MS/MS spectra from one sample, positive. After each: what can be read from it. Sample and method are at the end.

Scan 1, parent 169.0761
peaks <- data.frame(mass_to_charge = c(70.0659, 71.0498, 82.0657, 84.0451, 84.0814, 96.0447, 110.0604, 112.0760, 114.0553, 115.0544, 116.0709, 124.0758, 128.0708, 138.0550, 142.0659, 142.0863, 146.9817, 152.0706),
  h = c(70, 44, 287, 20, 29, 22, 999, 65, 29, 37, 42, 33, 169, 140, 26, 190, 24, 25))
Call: Unassigned. It comes off at 478 s.

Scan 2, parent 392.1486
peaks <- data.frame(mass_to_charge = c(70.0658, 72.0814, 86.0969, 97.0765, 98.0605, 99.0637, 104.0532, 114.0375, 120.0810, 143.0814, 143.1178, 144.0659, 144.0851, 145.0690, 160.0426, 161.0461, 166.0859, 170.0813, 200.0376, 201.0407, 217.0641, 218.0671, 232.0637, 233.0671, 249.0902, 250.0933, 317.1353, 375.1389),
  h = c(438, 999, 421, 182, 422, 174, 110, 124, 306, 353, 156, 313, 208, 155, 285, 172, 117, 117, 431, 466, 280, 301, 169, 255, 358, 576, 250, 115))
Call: Tentative composition C15H26N3O7S+. This spectrum alone may not be enough to confirm it. It comes off at 478 s.
Chance of each structure for C15H25N3O7S [M+H]+: CSCCC(NC(=O)CCC(NC(=O)C(C)NC(C)=O)C(=O)O)C(=O)O (in silico), p=10%; other, p=90%
Assigned peaks: m/z 70.0658 C4H8N+; m/z 72.0814 C4H10N+; m/z 86.0969 C5H12N+; m/z 97.0765 C5H9N2+; m/z 98.0605 C5H8NO+; m/z 104.0532 C4H10NS+; m/z 114.0375 C5H8NS+; m/z 120.0810 C8H10N+; m/z 143.0814 C6H11N2O2+; m/z 143.1178 C7H15N2O+; m/z 144.0659 C6H10NO3+; m/z 144.0851 C7H14NS+; m/z 160.0426 C6H10NO2S+; m/z 166.0859 C9H12NO2+; m/z 170.0813 C8H12NO3+; m/z 200.0376 C8H10NO3S+; m/z 201.0407 C8H9O6+; m/z 217.0641 C8H13N2O3S+; m/z 218.0671 C8H12NO6+; m/z 232.0637 C9H14NO4S+; m/z 249.0902 C9H17N2O4S+; m/z 250.0933 C9H16NO7+; m/z 317.1353 C13H21N2O7+ loss of C2H5NS

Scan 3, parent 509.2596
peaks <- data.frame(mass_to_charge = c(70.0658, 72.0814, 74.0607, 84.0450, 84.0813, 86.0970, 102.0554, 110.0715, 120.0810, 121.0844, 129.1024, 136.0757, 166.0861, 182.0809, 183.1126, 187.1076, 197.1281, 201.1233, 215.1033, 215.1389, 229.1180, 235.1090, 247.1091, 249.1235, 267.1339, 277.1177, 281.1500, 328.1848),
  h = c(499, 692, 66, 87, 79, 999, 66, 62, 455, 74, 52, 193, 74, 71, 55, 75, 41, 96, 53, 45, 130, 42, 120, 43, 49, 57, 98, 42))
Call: Tentative composition C24H37N4O8+. It comes off at 479 s.
Assigned peaks: m/z 70.0658 C4H8N+; m/z 72.0814 C4H10N+; m/z 74.0607 C3H8NO+; m/z 84.0450 C4H6NO+; m/z 84.0813 C5H10N+; m/z 86.0970 C5H12N+; m/z 102.0554 C4H8NO2+; m/z 110.0715 C5H8N3+; m/z 120.0810 C8H10N+; m/z 129.1024 C6H13N2O+; m/z 136.0757 C8H10NO+; m/z 166.0861 C9H12NO2+; m/z 182.0809 C9H12NO3+; m/z 183.1126 C9H15N2O2+; m/z 187.1076 C8H15N2O3+; m/z 197.1281 C10H17N2O2+; m/z 201.1233 C9H17N2O3+; m/z 215.1033 C9H15N2O4+; m/z 215.1389 C10H19N2O3+; m/z 229.1180 C10H17N2O4+; m/z 235.1090 C12H15N2O3+; m/z 247.1091 C13H15N2O3+; m/z 249.1235 C13H17N2O3+; m/z 267.1339 C13H19N2O4+; m/z 281.1500 C14H21N2O4+

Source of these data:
Species: Streptomyces clavuligerus
Sample metadata: strain: ATCC 27064
Project: Streptomyces clavuligerus Lab
Tags: Specialized metabolites
MassIVE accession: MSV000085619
